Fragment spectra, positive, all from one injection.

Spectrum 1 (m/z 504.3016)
59.0493 4
87.0436 5 C4H7O2+
89.0591 29 C4H9O2+ from *CCOCCO
117.0539 100 C5H9O3+
131.0704 3
133.0853 34 C6H13O3+ from *CCOCCOCCO
161.0802 12 C7H13O4+
177.1106 6 C8H17O4+ from *CCOCCOCCOCCO
243.8684 2
Result: [M+NH4]+ of C21H42O12, probably COC(=O)COCCOCCOCCOCCOCCOCCOCCOCCOCCO. Class: Carboxylic acids and derivatives. Eluted at 257 s.
Chance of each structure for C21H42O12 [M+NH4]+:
COC(=O)COCCOCCOCCOCCOCCOCCOCCOCCOCCO: 0.79
something else: 0.21

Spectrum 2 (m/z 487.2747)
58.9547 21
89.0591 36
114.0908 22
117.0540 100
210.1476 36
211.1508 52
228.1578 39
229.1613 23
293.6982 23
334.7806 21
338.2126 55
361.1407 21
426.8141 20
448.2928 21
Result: Ion formula C21H43O12+; adduct and structure open. A better scan would help confirm this. Eluted at 260 s.

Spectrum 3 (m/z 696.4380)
52.9724 2
87.0434 16 C4H7O2+
89.0591 100 C4H9O2+ from *CCOCCO
107.0698 7 C4H11O3+ from *OCCOCCO
117.0907 3
131.0701 7 C6H11O3+
133.0853 92 C6H13O3+ from *CCOCCOCCO
135.8437 2
175.0970 3
177.1113 18 C8H17O4+ from *CCOCCOCCOCCO
216.0472 2
367.0734 2
449.5114 3
563.9104 2
Result: [M+NH4]+ of C30H62O16, probably HO-PEG15-OH, OCCOCCOCCOCCOCCOCCOCCOCCOCCOCCOCCOCCOCCOCCOCCO. Class: Organooxygen compounds. Eluted at 263 s.
Chance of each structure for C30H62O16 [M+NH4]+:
HO-PEG15-OH, OCCOCCOCCOCCOCCOCCOCCOCCOCCOCCOCCOCCOCCOCCOCCO: 0.88
something else: 0.12

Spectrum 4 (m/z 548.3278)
59.0492 3
87.0432 6 C4H7O2+
89.0591 32 C4H9O2+ from *CCOCCO
117.0540 100 C5H9O3+
131.0701 2
133.0852 31 C6H13O3+ from *CCOCCOCCO
161.0802 11 C7H13O4+
177.1121 7 C8H17O4+ from *CCOCCOCCOCCO
186.0945 2
516.3254 2
Result: [M+NH4]+ of C23H46O13, probably COC(=O)COCCOCCOCCOCCOCCOCCOCCOCCOCCOCCO. Class: Carboxylic acids and derivatives. Eluted at 267 s.
Chance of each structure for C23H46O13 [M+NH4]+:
COC(=O)COCCOCCOCCOCCOCCOCCOCCOCCOCCOCCO: 0.73
O=C(O)CCOCCOCCOCCOCCOCCOCCOCCOCCOCCOCCO: 0.04
something else: 0.23

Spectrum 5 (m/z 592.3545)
59.0492 3
87.0437 5 C4H7O2+
89.0592 25 C4H9O2+ from *CCOCCO
107.0701 3
117.0541 100 C5H9O3+
131.0692 3
133.0855 29 C6H13O3+ from *CCOCCOCCO
161.0804 12 C7H13O4+
177.1120 5 C8H17O4+ from *CCOCCOCCOCCO
Result: [M+NH4]+ of C25H50O14, probably COC(=O)COCCOCCOCCOCCOCCOCCOCCOCCOCCOCCOCCO. Eluted at 275 s.
Chance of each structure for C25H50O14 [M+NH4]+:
COC(=O)COCCOCCOCCOCCOCCOCCOCCOCCOCCOCCOCCO: 0.73
something else: 0.27

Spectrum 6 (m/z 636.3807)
59.0488 5 C3H7O+
87.0436 11 C4H7O2+
89.0592 31 C4H9O2+ from *CCOCCO
117.0541 100 C5H9O3+
131.0701 3
133.0854 27 C6H13O3+ from *CCOCCOCCO
161.0805 10 C7H13O4+
177.1118 6 C8H17O4+ from *CCOCCOCCOCCO
Result: [M+NH4]+ of C27H54O15, probably COC(=O)COCCOCCOCCOCCOCCOCCOCCOCCOCCOCCOCCOCCO. Class: Carboxylic acids and derivatives. Eluted at 284 s.
Chance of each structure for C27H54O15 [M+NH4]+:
COC(=O)COCCOCCOCCOCCOCCOCCOCCOCCOCCOCCOCCOCCO: 0.74
O=C(O)CCOCCOCCOCCOCCOCCOCCOCCOCCOCCOCCOCCOCCO: 0.06
something else: 0.20

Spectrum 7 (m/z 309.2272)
59.0487 100 C3H7O+
96.0433 15
117.0903 61 C6H13O2+
265.0826 13
265.1530 25
277.1607 43
291.0654 12
Result: [M+H]+ of C15H32O6, probably PPG (5), CC(O)COC(C)COC(C)COC(C)COC(C)CO. Class: Organooxygen compounds. Eluted at 295 s.
Chance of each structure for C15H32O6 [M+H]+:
PPG (5), CC(O)COC(C)COC(C)COC(C)COC(C)CO: 0.76
something else: 0.24

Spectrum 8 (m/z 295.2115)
57.0699 3
73.0645 3
83.0851 5 C6H11+
89.0592 100 C4H9O2+ from *CCOCCO
101.0957 14 C6H13O+ from *CCOCCCC
107.0697 7 C4H11O3+ from *OCCOCCO
117.0907 3
133.0854 43 C6H13O3+ from *CCOCCOCCO
145.1218 17 C8H17O2+ from *CCOCCOCCCC
151.0958 3
167.0825 2
177.1115 7 C8H17O4+ from *CCOCCOCCOCCO
195.1226 2
239.1485 4
Result: [M+H]+ of C14H30O6, probably 2-[2-[2-[2-(2-butoxyethoxy)ethoxy]ethoxy]ethoxy]ethanol, CCCCOCCOCCOCCOCCOCCO. Eluted at 317 s.
Chance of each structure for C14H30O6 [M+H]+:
2-[2-[2-[2-(2-butoxyethoxy)ethoxy]ethoxy]ethoxy]ethanol, CCCCOCCOCCOCCOCCOCCO: 0.70
something else: 0.30

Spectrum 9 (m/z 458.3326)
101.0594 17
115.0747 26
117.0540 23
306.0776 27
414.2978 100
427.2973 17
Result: Ion formula probably C21H48NO9+. A better scan would help confirm this. Eluted at 325 s.

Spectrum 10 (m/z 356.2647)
89.0591 100 C4H9O2+
99.0432 6 C5H7O2+
101.0954 24 C6H13O+
107.0696 11 C4H11O3+
117.0907 5 C6H13O2+
133.0853 83 C6H13O3+
145.1217 42 C8H17O2+
177.1113 20 C8H17O4+
189.1474 10 C10H21O3+
283.1743 11 C12H27O7+ (loss of C4H11N)
324.1876 6
338.1742 7
338.2317 5
339.2365 16 C16H35O7+ (loss of NH3)
Result: [M+NH4]+ of C16H34O7; best candidate, uncertain: CCCCOCCOCCOCCOCCOCCOCCO. Eluted at 331 s.
Chance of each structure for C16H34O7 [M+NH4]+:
CCCCOCCOCCOCCOCCOCCOCCO: 0.69
CC(C)COCCOCCOCCOCCOCCOCCO: 0.03
something else: 0.28

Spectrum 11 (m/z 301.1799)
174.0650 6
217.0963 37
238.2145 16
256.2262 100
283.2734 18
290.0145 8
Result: Ion formula probably C19H25O3+. A better scan would help confirm this. Eluted at 335 s.

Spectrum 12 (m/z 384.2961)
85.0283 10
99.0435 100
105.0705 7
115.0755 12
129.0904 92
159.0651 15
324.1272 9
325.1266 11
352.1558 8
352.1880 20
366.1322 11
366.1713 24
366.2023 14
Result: Low-mass fragments fit 129.0904 C7H13O2+, 99.0435 C5H7O2+, 85.0283 C4H5O2+. Eluted at 346 s.

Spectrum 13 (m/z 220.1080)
87.0435 9 C4H7O2+
134.0707 2 C7H8N3+ (loss of C4H6O2)
196.0301 3
220.1083 100 C11H14N3O2+ (precursor)
Result: C11H14N3O2+; most likely C11H13N3O2 as [M+H]+. No structure assigned. Eluted at 350 s.

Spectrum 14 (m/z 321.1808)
150.0543 34 C8H8NO2+
244.1330 36 C15H18NO2+ (loss of C2H7NO2)
272.1263 100 C16H18NO3+ (loss of CH7NO)
289.1541 83 C16H21N2O3+ (loss of CH4O)
304.0999 24
Result: C17H25N2O4+; most likely C17H24N2O4 as [M+H]+. No structure assigned. Eluted at 354 s.

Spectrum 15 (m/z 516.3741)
59.0492 6 C3H7O+
73.0643 29 C4H9O+
87.0437 3
89.0590 9 C4H9O2+
103.0751 3
117.0540 100 C5H9O3+
117.0908 3
131.0697 83 C6H11O3+
133.0856 9 C6H13O3+
145.0853 28 C7H13O3+
161.0804 10 C7H13O4+
175.0959 4 C8H15O4+
259.9209 2
391.1838 2
Result: C24H54NO10+; most likely C24H50O10 as [M+NH4]+. No structure assigned. Class: Organooxygen compounds. Eluted at 354 s.

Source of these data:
Source given for the study: environmental samples
Mass spectrometer: LTQ Orbitrap Elite
Sample: setting: river water (Tijuana River); material: seawater or river water; latitude and longitude as deposited: 32.55 N, 117.08 W; extract: PPL solid-phase extraction; method: LC-MS/MS positive mode, LTQ Orbitrap Elite; site: Tijuana River
Data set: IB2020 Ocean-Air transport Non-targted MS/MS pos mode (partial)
